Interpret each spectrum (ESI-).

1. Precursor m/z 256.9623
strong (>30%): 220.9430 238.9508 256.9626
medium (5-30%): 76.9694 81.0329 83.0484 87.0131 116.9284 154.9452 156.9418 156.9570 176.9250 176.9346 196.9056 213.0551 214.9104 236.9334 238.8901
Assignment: Losses from the precursor: H2O to 238.9508, 2 H2O to 220.9430. Tentative formulas, best first: C5H6ClN2O6S- (score 0.76, explains 56%). If C5H6ClN2O6S-: fragment formulas: 238.9508 C5H4ClN2O5S-, 220.9430 C5H2ClN2O4S-, 176.9250 CH2ClO6S-, 81.0329 C5H5O-, 76.9694 CHO2S-. The spectrum may be mixed. Observed at 19 s. Energy setting: 30.

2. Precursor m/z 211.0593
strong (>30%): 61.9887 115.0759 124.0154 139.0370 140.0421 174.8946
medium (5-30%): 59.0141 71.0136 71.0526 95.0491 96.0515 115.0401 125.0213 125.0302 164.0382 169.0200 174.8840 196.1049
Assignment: Tentative composition C10H11O5-. Some main peaks are unassigned, so the spectrum may be mixed. The spectrum may be mixed. Observed at 15 s. Energy setting: 30.

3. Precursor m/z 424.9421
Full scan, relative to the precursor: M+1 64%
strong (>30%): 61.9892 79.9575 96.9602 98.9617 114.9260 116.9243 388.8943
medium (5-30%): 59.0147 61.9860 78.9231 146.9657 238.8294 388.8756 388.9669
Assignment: Losses from the precursor: HCl to 388.9669. Fragments with one fitting formula: 59.0147 C2H3O2-. Observed at 21 s. Energy setting: 30.

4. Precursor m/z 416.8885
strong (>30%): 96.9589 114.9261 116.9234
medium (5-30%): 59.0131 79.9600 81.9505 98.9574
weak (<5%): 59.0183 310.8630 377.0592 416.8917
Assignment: Reads as inorganic or metal-containing ion. Estimated probability 0.80. Observed at 21 s. Energy setting: 30.

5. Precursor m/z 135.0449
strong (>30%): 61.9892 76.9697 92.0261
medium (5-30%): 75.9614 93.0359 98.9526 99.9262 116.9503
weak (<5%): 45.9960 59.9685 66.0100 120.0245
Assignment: Tentative composition C8H7O2-. Some main peaks are unassigned, so the spectrum may be mixed. The spectrum may be mixed. Observed at 17 s. Energy setting: 30.

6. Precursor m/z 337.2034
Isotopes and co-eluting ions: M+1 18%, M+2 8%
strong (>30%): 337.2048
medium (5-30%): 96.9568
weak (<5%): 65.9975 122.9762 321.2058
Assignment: Tentative composition C16H33O5S-. This ion alone may not settle the call. Observed at 24 s. Energy setting: 30.

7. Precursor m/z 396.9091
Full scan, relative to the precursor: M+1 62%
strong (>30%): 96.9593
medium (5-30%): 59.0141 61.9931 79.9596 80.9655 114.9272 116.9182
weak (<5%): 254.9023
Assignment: Reads as inorganic or metal-containing ion. Estimated probability 0.80. Observed at 20 s. Energy setting: 30.

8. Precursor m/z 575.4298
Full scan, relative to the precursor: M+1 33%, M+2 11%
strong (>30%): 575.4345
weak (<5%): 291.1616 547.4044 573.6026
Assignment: Tentative composition C35H59O6-. Estimated probability 0.52. Observed at 22 s. Energy setting: 30.
Assigned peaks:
m/z 575.4345 C35H59O6- precursor
m/z 547.4044 C33H55O6-
m/z 291.1616 C17H23O4-

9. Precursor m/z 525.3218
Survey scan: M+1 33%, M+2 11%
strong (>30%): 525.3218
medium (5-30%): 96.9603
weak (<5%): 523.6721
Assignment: Ion C29H49O6S-, likely [M+CH3COO]- of C27H46O4S; structure open. This ion alone may not settle the call. Estimated probability 0.72. Observed at 24 s. Energy setting: 30.
Assigned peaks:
m/z 525.3218 C29H49O6S- precursor
m/z 96.9603 HO4S-

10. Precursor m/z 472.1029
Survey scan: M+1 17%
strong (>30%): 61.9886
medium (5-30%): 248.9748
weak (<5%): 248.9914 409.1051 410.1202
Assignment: Tentative formulas, best first: C19H22NO13- (score 0.10, explains 100%). Observed at 18 s. Energy setting: 30.

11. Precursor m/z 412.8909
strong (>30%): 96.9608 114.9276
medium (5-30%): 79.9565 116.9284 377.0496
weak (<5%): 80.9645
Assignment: Reads as inorganic or metal-containing ion. Estimated probability 0.80. Observed at 21 s. Energy setting: 30.

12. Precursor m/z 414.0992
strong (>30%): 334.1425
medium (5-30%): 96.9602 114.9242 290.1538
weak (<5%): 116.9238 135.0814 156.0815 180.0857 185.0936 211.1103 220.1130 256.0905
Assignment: Losses from the precursor: SO3 to 334.1425. Tentative formulas, best first: C21H20NO6S- (score 0.46, explains 88%); C13H24N3O8S2- (score 0.27, explains 91%). The spectrum may be mixed. Observed at 22 s. Energy setting: 30.

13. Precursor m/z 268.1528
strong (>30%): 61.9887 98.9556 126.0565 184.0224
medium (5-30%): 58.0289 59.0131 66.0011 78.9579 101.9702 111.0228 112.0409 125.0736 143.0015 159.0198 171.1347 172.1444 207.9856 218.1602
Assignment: Fragments with one fitting formula: 125.0736 C6H9N2O-, 112.0409 C5H6NO2-, 59.0131 C2H3O2-, 58.0289 C2H4NO-. The spectrum may be mixed. Observed at 10 s. Energy setting: 30.

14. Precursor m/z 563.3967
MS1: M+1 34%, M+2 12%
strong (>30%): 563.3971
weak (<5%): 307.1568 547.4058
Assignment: Tentative composition C33H55O7-. This ion alone may not settle the call. Estimated probability 0.63. Observed at 23 s. Energy setting: 30.
Assigned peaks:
m/z 563.3971 C33H55O7- precursor
m/z 307.1568 C17H23O5-

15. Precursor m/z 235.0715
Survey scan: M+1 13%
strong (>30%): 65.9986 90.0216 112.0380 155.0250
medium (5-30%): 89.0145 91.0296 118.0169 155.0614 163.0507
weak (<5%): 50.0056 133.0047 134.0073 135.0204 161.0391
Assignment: Likely diethyl (E)-2,4-dicyanopent-2-enedioate, CCOC(=O)C(C#N)=CC(C#N)C(=O)OCC (C11H12N2O4, [M-H]-). Estimated probability 0.72. Observed at 23 s. Energy setting: 30.
Assigned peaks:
m/z 163.0507 C8H7N2O2-
m/z 155.0614 C10H7N2-
m/z 91.0296 C5H3N2-
m/z 65.9986 C3NO-
Structure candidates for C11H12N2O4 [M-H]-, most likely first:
72% diethyl (E)-2,4-dicyanopent-2-enedioate, CCOC(=O)C(C#N)=CC(C#N)C(=O)OCC
28% none of these

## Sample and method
Organism listed for the study: Galaxea fascicularis, Clavularia inflata
Instrument: ABI Sciex 6600 TripleTOF
Preparation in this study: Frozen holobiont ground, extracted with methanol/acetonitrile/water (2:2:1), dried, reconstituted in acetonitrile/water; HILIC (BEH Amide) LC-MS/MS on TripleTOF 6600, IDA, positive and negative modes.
Time: 72 h
Treatment: control (27 °C)
Method: HILIC, negative mode
Material: whole coral holobiont
Title: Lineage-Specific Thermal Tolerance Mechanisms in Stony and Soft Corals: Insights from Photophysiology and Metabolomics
